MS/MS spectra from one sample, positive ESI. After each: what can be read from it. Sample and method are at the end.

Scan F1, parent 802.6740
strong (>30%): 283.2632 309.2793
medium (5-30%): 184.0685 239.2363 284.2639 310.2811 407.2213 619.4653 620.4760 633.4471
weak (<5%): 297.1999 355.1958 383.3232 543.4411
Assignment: Tentative composition C46H92NO9+. Retention time: 626 s.
Candidates for C46H88O9 [M+NH4]+, with the chance of each: CCCCCCCCC=CCCCCCCCC(=O)OCCOCCOCCOCCOCCOCCOC(=O)CCCCCCCCCCCCCCC (in silico) (19%); not listed (81%)

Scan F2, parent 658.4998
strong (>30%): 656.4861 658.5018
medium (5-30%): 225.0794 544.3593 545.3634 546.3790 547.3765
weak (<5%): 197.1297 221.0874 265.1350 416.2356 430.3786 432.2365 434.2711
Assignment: Tentative composition C38H69NNaO6+. This ion alone may not settle the call. Retention time: 627 s.

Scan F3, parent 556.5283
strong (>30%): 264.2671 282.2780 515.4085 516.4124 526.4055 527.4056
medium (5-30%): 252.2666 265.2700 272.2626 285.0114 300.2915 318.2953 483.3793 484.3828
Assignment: Tentative composition C34H70NO4+. Some main peaks are unassigned, so the spectrum may be mixed. Retention time: 629 s.

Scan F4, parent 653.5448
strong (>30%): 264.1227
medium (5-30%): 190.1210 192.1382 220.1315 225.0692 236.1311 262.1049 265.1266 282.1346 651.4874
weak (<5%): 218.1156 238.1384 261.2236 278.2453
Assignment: Tentative composition C38H73N2O6+. This ion alone may not settle the call. Retention time: 630 s.

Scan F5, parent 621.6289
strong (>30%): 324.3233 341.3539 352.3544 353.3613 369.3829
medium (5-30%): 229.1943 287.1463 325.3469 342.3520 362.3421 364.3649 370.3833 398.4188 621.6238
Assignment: Tentative composition C40H81N2O2+. Retention time: 631 s.

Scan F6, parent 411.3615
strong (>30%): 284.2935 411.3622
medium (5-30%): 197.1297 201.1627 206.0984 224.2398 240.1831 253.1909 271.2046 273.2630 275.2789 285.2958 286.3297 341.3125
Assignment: Tentative composition C29H47O+. Some main peaks are unassigned, so the spectrum may be mixed. Retention time: 632 s.

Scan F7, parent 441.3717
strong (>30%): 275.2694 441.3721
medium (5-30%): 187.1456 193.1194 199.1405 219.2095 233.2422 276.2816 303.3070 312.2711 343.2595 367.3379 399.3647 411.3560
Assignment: Tentative composition C30H49O2+. This scan alone may not settle the call. Retention time: 632 s.

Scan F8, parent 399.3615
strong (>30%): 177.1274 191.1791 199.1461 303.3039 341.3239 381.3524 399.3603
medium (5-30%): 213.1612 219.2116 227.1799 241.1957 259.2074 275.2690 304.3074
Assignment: The ion is C28H47O+. This scan alone may not settle the call. Retention time: 632 s.
Candidates for C28H46O [M+H]+, with the chance of each: 4alpha-methylzymosterol, CC(C)=CCCC(C)C1CCC2C3=C(CCC21C)C1(C)CCC(O)C(C)C1CC3 (16%); not listed (84%)

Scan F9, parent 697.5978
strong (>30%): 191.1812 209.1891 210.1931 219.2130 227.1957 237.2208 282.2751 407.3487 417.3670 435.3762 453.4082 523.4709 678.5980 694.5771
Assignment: Tentative composition C42H81O7+. This scan alone may not settle the call. Some main peaks are unassigned, so the spectrum may be mixed. Retention time: 633 s.

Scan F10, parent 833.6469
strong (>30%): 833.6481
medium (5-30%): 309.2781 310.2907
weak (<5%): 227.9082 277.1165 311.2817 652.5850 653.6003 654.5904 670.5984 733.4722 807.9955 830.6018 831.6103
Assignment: [M+Na]+ of C48H90O9; a weak lead is CCCCCCCCC=CCCCCCCCC(=O)OCCOCCOCCOCCOCCOCCOC(=O)CCCCCCCC=CCCCCCCCC or something close to it. Likely class: Glycerolipids. This ion alone may not settle the call. Retention time: 633 s.

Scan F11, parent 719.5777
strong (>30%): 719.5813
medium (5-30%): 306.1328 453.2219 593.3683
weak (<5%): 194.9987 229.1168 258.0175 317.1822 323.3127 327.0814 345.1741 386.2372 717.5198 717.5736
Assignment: The ion is C42H80NaO7+. This ion alone may not settle the call. Retention time: 633 s.

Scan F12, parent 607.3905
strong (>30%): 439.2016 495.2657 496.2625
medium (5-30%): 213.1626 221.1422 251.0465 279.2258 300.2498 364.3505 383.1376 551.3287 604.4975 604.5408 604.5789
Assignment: Precursor loses C4H8 to 551.3287. Fragments: 495.2657 C30H40O4P+, 439.2016 C26H32O4P+. Tentative composition C38H56O4P+. Retention time: 636 s.

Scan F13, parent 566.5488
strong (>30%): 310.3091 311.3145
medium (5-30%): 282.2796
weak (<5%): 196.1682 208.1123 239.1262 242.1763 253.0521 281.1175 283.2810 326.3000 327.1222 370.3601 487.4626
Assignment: Tentatively the lipid Cer 36:1;O2 (C36H71NO3, [M+H]+). This scan alone may not settle the call. Retention time: 637 s.

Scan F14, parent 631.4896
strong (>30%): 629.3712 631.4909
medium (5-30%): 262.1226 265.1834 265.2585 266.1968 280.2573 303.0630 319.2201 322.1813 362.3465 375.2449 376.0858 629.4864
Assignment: The ion is C37H68NaO6+. This ion alone may not settle the call. Some main peaks are unassigned, so the spectrum may be mixed. Retention time: 637 s.

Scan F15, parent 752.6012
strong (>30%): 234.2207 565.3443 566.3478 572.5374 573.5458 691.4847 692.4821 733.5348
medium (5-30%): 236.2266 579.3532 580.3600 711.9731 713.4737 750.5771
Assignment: Precursor loses C6H12O6 to 572.5374. Main product ions: 573.5458 C35H73O5+, 234.2207 C16H28N+. Tentative composition C44H82NO8+. Some main peaks are unassigned, so the spectrum may be mixed. Retention time: 642 s.

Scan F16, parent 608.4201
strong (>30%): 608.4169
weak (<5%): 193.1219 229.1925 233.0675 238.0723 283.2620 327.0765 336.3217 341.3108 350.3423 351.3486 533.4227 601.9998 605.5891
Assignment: Tentative composition C36H60NNaO3P+. This ion alone may not settle the call. Retention time: 643 s.

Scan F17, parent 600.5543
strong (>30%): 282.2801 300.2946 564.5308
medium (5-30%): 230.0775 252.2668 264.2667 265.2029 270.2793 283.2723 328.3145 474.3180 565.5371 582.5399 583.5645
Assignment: Tentatively the lipid Cer 36:0;O4 (C36H73NO5, [M+H]+). Retention time: 643 s.

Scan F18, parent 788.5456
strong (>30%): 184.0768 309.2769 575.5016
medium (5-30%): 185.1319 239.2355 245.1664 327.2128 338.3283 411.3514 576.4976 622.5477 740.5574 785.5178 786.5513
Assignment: Tentative composition C42H79NO10P+. This scan alone may not settle the call. Retention time: 643 s.

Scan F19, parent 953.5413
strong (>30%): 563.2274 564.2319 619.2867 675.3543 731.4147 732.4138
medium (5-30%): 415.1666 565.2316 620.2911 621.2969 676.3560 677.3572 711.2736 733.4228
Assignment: Tentative composition C56H74N4NaO8+. This ion alone may not settle the call. Retention time: 645 s.

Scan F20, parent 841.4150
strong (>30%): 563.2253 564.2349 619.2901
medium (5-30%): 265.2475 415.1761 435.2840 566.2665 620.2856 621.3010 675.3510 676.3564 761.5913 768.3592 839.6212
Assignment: Tentatively CC(C)(C)c1cc(CCC(=O)OCC(COC(=O)CCc2ccc(O)cc2)(COC(=O)CCc2ccc(O)cc2)COC(=O)CCc2ccc(O)cc2)cc(C(C)(C)C)c1O (C49H60O12, [M+H]+). This scan alone may not settle the call. Retention time: 646 s.
Candidates for C49H60O12 [M+H]+, with the chance of each: CC(C)(C)c1cc(CCC(=O)OCC(COC(=O)CCc2ccc(O)cc2)(COC(=O)CCc2ccc(O)cc2)COC(=O)CCc2ccc(O)cc2)cc(C(C)(C)C)c1O (59%); not listed (41%)

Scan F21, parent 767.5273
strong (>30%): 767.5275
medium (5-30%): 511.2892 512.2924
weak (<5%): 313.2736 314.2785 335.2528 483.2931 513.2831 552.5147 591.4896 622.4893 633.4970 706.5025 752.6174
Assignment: Tentative composition C41H76NaO11+. This ion alone may not settle the call. Retention time: 649 s.

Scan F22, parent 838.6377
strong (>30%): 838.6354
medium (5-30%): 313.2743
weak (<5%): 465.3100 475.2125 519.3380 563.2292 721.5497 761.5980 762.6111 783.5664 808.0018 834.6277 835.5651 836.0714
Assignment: Tentative composition C46H89NNaO10+. This ion alone may not settle the call. Retention time: 649 s.

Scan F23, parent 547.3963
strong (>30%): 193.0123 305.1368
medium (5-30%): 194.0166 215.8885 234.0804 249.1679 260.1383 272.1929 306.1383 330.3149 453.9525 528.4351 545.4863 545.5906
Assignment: Likely formula C33H54O6 ([M+H]+, ion C33H55O6+). This scan alone may not settle the call. Retention time: 649 s.
Candidates for C33H54O6 [M+H]+, with the chance of each: Tris(2-ethylhexyl)trimellitate, CCCCC(CC)COC(=O)c1ccc(C(=O)OCC(CC)CCCC)c(C(=O)OCC(CC)CCCC)c1 (39%); trioctyl benzene-1,2,4-tricarboxylate, CCCCCCCCOC(=O)c1ccc(C(=O)OCCCCCCCC)c(C(=O)OCCCCCCCC)c1 (28%); trioctan-2-yl benzene-1,2,4-tricarboxylate, CCCCCCC(C)OC(=O)c1ccc(C(=O)OC(C)CCCCCC)c(C(=O)OC(C)CCCCCC)c1 (3%); not listed (30%)

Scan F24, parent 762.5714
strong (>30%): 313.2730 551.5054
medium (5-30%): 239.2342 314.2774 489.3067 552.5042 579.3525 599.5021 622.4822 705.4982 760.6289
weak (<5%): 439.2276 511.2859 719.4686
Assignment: Tentative composition C41H80NO11+. Retention time: 650 s.

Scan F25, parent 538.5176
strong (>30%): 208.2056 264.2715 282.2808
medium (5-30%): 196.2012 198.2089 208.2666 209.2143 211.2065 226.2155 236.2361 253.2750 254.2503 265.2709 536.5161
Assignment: Tentatively the lipid Cer 34:1;O2 (C34H67NO3, [M+H]+). Retention time: 652 s.

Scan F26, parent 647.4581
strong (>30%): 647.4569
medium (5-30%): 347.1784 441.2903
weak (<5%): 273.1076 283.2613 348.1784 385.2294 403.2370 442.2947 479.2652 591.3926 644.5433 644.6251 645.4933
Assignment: Tentatively Irgafos 168, CC(C)(C)c1ccc(OP(Oc2ccc(C(C)(C)C)cc2C(C)(C)C)Oc2ccc(C(C)(C)C)cc2C(C)(C)C)c(C(C)(C)C)c1 (C42H63O3P, [M+H]+). Retention time: 654 s.
Candidates for C42H63O3P [M+H]+, with the chance of each: Irgafos 168, CC(C)(C)c1ccc(OP(Oc2ccc(C(C)(C)C)cc2C(C)(C)C)Oc2ccc(C(C)(C)C)cc2C(C)(C)C)c(C(C)(C)C)c1 (54%); tris(2,6-ditert-butylphenyl) phosphite, CC(C)(C)c1cccc(C(C)(C)C)c1OP(Oc1c(C(C)(C)C)cccc1C(C)(C)C)Oc1c(C(C)(C)C)cccc1C(C)(C)C (6%); CC(C)(C)C1=CC(C(C)(C)C)C(OP(Oc2ccc(C(C)(C)C)cc2C(C)(C)C)Oc2ccc(C(C)(C)C)cc2C(C)(C)C)=C=C1 (4%); not listed (36%)

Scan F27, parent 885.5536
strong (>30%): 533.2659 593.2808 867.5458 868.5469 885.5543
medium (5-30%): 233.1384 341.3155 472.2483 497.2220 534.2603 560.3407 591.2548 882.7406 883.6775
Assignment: Precursor loses H2O to 867.5458. Tentative composition C55H73N4O6+. This scan alone may not settle the call. Retention time: 654 s.

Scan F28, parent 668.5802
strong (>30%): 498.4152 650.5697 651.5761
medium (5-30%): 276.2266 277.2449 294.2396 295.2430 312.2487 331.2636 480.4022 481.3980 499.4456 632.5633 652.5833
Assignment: Precursor loses H2O to 650.5697. Fragments: 650.5697 C40H76NO5+, 632.5633 C40H74NO4+, 498.4152 C29H56NO5+, 480.4022 C29H54NO4+. Tentative composition C40H78NO6+. Retention time: 655 s.

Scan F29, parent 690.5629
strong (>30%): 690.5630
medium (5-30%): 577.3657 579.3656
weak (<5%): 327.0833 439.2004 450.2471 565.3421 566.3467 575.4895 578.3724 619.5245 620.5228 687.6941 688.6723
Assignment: Tentative composition C40H77NNaO6+. This ion alone may not settle the call. Retention time: 656 s.

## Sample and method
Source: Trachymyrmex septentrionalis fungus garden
Acquired on: maXis
This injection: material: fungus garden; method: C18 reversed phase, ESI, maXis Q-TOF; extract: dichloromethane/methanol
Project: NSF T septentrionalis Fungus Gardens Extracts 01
